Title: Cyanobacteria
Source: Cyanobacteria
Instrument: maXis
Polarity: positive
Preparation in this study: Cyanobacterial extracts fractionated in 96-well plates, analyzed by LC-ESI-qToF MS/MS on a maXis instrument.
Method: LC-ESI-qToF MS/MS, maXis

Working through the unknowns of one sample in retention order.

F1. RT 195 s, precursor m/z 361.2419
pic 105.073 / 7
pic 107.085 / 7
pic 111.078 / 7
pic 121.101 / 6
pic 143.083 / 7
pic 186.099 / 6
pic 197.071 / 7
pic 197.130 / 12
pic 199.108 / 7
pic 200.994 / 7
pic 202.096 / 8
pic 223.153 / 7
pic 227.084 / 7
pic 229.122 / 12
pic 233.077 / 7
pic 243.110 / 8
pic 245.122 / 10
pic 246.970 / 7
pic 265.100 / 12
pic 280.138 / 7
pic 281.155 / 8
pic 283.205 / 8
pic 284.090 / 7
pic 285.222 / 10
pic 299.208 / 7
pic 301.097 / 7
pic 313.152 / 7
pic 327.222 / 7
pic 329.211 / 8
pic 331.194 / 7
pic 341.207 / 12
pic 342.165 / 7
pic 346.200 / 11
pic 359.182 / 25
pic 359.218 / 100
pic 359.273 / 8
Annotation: Ion formula probably C22H33O4+. This ion alone may not settle the call. Much of the strong signal is not assigned to this ion.

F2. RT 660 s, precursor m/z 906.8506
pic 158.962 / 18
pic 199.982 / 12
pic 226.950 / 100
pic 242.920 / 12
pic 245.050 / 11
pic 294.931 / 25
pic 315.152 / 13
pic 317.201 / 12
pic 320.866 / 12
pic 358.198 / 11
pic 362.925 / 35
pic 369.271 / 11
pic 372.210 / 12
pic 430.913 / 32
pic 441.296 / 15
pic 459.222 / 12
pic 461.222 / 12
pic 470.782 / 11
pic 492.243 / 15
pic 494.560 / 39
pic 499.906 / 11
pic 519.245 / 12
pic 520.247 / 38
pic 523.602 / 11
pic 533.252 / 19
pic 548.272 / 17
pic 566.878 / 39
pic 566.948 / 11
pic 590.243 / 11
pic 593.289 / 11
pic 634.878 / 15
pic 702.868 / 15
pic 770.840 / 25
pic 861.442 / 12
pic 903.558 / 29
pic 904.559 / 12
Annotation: Ion formula probably C57H112NO6+. Much of the strong signal is not assigned to this ion.

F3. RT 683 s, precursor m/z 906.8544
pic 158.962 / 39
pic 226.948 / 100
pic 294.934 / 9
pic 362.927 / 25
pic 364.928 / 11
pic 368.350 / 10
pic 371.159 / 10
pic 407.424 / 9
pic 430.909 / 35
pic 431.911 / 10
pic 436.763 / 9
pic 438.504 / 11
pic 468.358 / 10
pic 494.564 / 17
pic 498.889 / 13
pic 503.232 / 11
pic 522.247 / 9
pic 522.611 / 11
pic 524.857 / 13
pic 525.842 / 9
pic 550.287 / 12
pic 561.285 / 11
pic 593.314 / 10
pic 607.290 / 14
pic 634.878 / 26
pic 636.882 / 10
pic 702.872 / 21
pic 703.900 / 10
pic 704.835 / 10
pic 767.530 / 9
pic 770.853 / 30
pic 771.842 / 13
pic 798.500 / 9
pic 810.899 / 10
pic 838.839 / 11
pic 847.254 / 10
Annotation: Ion formula probably C57H112NO6+. This scan alone may not settle the call. Much of the strong signal is not assigned to this ion.

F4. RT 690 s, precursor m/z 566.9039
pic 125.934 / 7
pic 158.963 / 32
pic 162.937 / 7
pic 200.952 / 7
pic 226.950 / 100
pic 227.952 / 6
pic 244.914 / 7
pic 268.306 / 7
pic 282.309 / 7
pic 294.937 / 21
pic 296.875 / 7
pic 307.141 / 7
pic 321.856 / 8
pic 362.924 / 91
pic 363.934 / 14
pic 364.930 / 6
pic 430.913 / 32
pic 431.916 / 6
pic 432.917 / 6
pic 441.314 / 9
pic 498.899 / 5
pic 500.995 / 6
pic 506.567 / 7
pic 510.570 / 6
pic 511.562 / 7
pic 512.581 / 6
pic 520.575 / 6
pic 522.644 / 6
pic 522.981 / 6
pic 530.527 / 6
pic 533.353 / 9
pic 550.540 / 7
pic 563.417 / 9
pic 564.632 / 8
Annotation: Reads as inorganic or metal-containing ion.

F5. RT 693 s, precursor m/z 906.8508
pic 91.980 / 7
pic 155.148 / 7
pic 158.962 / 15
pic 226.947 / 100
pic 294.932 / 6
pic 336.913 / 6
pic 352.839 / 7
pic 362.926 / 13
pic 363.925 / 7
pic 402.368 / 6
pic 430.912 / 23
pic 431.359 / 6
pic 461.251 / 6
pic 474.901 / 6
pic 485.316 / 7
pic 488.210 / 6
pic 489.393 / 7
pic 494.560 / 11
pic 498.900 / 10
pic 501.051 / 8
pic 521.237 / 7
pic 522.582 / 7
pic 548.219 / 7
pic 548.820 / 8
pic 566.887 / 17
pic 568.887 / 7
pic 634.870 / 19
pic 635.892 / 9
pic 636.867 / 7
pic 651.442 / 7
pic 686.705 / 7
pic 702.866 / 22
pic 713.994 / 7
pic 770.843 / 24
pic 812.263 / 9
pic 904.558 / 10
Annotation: Ion formula probably C57H112NO6+. Much of the strong signal is not assigned to this ion.

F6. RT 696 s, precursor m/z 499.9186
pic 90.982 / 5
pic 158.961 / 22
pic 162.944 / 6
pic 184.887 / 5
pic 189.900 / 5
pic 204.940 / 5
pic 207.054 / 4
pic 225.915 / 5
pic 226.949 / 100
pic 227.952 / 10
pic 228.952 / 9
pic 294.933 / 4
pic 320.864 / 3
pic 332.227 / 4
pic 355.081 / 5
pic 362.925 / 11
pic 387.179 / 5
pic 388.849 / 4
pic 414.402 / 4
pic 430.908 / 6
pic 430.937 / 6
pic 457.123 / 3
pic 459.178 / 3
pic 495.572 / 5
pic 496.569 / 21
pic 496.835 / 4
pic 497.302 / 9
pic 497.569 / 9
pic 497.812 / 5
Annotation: Reads as inorganic or metal-containing ion. This scan alone may not settle the call.

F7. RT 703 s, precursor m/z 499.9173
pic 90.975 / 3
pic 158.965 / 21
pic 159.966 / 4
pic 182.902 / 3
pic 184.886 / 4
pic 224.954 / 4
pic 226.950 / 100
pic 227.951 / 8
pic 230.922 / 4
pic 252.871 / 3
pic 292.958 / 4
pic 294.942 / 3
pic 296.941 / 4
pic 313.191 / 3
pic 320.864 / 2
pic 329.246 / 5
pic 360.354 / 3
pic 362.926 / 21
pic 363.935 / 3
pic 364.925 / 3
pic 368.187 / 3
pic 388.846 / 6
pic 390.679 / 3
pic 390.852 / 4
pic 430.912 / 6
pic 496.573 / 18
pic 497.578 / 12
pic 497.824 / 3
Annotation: Reads as inorganic or metal-containing ion.

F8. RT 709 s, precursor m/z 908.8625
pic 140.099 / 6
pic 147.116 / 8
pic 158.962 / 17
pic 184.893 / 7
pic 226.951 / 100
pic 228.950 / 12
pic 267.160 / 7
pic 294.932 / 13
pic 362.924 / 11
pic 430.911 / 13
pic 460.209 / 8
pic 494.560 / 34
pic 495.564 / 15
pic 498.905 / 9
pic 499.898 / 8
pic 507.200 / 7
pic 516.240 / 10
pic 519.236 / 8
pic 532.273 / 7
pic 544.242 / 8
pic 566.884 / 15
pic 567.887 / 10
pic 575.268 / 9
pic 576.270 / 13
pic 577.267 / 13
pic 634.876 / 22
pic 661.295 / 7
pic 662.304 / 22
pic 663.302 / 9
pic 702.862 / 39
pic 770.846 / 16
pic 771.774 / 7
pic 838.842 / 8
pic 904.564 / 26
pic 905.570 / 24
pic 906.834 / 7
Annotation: Ion formula probably C57H114NO6+. Much of the strong signal is not assigned to this ion.

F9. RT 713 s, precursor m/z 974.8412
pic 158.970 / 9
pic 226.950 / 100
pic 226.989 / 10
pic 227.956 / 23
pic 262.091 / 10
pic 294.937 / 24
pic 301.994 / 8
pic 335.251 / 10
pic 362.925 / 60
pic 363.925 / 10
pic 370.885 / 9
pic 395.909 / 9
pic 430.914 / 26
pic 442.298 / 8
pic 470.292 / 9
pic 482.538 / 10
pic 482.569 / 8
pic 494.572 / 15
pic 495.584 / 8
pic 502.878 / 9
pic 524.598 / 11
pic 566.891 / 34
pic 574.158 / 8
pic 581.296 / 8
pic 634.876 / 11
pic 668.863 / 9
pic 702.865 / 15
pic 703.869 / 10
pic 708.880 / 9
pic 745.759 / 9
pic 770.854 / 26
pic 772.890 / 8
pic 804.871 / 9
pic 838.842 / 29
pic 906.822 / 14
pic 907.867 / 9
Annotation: Ion formula probably C58H113NNaO8+. This ion alone may not settle the call. Much of the strong signal is not assigned to this ion.

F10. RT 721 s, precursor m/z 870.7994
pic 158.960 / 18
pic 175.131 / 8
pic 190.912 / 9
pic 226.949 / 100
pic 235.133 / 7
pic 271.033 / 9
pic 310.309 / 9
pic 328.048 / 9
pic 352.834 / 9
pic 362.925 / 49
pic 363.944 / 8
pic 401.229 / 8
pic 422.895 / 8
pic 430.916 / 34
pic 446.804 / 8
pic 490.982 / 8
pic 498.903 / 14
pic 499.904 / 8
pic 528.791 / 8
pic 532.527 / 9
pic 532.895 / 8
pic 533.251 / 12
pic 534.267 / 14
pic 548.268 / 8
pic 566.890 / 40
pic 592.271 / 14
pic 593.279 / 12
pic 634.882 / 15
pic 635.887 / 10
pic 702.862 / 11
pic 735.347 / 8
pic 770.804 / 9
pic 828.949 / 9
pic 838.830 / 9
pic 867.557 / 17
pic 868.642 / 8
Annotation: Ion formula probably C56H104NO5+. This ion alone may not settle the call. Much of the strong signal is not assigned to this ion.

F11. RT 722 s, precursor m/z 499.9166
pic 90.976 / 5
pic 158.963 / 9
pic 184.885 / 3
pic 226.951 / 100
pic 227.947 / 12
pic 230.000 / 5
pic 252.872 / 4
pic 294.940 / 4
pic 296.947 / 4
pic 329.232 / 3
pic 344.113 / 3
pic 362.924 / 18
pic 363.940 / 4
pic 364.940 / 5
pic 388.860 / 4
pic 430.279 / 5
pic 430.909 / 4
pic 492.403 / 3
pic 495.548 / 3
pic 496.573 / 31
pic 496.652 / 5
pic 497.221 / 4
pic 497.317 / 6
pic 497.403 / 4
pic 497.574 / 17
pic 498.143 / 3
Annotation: Reads as inorganic or metal-containing ion.

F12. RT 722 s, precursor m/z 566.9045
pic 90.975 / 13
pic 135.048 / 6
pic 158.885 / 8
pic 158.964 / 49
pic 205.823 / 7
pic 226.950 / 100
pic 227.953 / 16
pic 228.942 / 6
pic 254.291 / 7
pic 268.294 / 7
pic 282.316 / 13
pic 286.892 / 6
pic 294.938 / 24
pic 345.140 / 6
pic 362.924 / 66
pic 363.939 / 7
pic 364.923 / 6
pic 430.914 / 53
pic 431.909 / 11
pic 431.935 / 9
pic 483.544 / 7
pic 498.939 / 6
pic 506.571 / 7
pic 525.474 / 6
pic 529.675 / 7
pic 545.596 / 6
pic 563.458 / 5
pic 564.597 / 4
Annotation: Reads as inorganic or metal-containing ion.

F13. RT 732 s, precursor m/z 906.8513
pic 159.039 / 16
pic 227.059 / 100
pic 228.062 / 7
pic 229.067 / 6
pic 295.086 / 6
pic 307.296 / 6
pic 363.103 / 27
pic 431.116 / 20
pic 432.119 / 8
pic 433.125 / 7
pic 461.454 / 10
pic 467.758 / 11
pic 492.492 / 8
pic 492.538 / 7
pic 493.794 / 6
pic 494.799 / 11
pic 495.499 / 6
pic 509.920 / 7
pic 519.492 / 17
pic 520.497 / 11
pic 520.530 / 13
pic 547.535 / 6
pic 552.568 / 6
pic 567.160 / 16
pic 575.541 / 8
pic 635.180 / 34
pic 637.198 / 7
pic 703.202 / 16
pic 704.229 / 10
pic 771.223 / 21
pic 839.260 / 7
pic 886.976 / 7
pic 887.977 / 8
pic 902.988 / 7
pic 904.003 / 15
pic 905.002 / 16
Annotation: Ion formula probably C57H112NO6+. Much of the strong signal is not assigned to this ion.

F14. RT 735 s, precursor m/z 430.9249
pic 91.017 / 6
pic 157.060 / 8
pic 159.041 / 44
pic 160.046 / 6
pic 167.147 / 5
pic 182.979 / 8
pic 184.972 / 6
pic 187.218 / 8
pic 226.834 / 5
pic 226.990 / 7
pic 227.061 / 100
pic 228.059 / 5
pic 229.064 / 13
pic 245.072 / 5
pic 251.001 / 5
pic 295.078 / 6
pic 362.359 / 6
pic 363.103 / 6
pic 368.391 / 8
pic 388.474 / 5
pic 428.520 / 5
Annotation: Reads as inorganic or metal-containing ion. This scan alone may not settle the call.
